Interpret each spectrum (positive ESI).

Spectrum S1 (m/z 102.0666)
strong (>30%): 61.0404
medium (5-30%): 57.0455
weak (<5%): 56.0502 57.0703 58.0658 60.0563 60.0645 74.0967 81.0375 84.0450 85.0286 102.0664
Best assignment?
Tentative composition C3H8N3O+. RT = 9.5 min.
Peak assignments: 57.0455: C2H5N2+ (loss of CH3NO) | 102.0664: precursor

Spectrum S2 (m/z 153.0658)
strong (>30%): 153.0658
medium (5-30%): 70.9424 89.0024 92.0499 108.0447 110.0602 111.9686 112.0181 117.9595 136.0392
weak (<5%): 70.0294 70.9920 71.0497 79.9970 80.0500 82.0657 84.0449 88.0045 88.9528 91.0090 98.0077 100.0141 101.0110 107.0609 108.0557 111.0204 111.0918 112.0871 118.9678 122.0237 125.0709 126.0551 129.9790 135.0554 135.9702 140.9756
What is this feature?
Likely formula C7H8N2O2 ([M+H]+, ion C7H9N2O2+). RT = 9.5 min

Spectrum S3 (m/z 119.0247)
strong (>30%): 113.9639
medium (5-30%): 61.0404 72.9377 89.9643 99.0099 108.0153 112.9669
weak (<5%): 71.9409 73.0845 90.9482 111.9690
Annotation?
Likely inorganic or metal-containing ion. RT = 9.6 min

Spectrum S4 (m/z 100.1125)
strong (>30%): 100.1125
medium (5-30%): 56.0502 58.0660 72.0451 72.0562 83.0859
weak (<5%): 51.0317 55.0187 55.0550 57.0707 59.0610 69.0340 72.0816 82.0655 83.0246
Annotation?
Tentative composition C6H14N+. RT = 9.7 min

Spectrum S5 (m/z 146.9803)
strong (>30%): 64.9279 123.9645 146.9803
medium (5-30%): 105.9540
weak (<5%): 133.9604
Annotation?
Likely inorganic or metal-containing ion. RT = 9.8 min

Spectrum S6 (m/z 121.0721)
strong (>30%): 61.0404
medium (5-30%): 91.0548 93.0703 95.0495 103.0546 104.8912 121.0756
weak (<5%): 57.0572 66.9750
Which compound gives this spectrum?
Tentative composition C2H9N4O2+. RT = 9.8 min

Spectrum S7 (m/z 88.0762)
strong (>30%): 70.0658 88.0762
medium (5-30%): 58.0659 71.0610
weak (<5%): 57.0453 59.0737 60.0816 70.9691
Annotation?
Likely formula C4H9NO ([M+H]+, ion C4H10NO+). RT = 9.8 min.
Peak assignments: 58.0659: C3H8N+ (loss of CH2O) | 60.0816: C3H10N+ (loss of CO) | 70.0658: C4H8N+ (loss of H2O) | 88.0762: precursor
Candidates for C4H9NO [M+H]+, with the chance of each: 3-iminobutan-2-ol, CC(=N)C(C)O (6%) | 4-iminobutan-2-ol, CC(O)CC=N (6%) | 4-iminobutan-1-ol, N=CCCCO (5%) | other (83%)

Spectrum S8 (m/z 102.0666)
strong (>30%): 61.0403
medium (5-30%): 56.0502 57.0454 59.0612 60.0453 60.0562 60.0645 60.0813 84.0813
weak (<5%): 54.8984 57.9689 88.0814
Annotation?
Tentative composition C3H8N3O+. RT = 9.9 min.
Peak assignments: 57.0454: C2H5N2+ (loss of CH3NO) | 59.0612: C2H7N2+ (loss of HNCO) | 60.0453: C2H6NO+ (loss of CH2N2)

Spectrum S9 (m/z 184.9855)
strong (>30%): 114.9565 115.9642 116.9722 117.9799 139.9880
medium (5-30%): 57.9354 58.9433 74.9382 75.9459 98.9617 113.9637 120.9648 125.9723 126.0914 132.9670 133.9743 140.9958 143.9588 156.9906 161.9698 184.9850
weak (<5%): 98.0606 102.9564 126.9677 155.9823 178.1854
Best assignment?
Likely inorganic or metal-containing ion. RT = 9.9 min

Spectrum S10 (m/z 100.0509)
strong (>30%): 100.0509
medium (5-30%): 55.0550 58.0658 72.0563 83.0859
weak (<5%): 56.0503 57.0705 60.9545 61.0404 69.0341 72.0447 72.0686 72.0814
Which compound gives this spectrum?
Likely formula C3H5N3O ([M+H]+, ion C3H6N3O+). RT = 9.9 min

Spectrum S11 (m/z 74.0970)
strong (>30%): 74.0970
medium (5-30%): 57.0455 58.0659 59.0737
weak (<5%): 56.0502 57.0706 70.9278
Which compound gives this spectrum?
Ion formula C4H12N+; adduct and structure open. RT = 9.9 min.
Peak assignments: 57.0706: C4H9+ (loss of NH3) | 58.0659: C3H8N+ (loss of CH4) | 74.0970: precursor
Candidates, with the chance of each: Tetramethylammonium, C[N+](C)(C)C as [M]+ (30%) | N,N-Dimethylethylamine, CCN(C)C as [M+H]+ (9%) | other (61%)

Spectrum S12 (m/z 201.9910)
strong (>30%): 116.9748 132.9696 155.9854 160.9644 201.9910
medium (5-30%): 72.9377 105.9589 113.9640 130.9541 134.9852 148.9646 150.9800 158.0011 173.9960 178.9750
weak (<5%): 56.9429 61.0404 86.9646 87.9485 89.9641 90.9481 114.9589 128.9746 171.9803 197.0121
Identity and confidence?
Likely inorganic or metal-containing ion. RT = 9.9 min

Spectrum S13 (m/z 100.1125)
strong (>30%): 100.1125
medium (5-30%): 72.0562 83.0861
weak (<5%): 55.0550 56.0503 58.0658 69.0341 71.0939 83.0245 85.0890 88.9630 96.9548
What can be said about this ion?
Likely formula C6H13N ([M+H]+, ion C6H14N+). RT = 10.1 min

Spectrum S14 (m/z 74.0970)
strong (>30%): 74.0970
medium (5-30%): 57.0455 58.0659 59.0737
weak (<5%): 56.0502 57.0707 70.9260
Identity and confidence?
Ion formula C4H12N+; adduct and structure open. RT = 10.1 min.
Peak assignments: 57.0707: C4H9+ (loss of NH3) | 58.0659: C3H8N+ (loss of CH4) | 74.0970: precursor
Candidates, with the chance of each: Tetramethylammonium, C[N+](C)(C)C as [M]+ (30%) | N,N-Dimethylethylamine, CCN(C)C as [M+H]+ (9%) | other (61%)

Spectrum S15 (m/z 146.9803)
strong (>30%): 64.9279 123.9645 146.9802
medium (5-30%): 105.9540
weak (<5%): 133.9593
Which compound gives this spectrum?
Likely inorganic or metal-containing ion. RT = 10.2 min

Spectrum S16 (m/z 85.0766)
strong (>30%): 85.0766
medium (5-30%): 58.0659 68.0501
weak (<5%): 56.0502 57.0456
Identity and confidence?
Likely formula C4H8N2 ([M+H]+, ion C4H9N2+). RT = 10.3 min.
Peak assignments: 57.0456: C2H5N2+ (loss of C2H4) | 58.0659: C3H8N+ (loss of HCN) | 68.0501: C4H6N+ (loss of NH3) | 85.0766: precursor
Candidates for C4H8N2 [M+H]+, with the chance of each: 4-aminobutanenitrile, N#CCCCN (6%) | 2-methylpropane-1,3-diimine, CC(C=N)C=N (4%) | other (90%)

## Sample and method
Instrument: Q Exactive Plus
Study design: Swab extracts in 50% ethanol were compared with standards, blanks and pooled QC runs.
Sample metadata: run type: standard; method: positive mode, Q Exactive Plus; material: carnitine standard
Study: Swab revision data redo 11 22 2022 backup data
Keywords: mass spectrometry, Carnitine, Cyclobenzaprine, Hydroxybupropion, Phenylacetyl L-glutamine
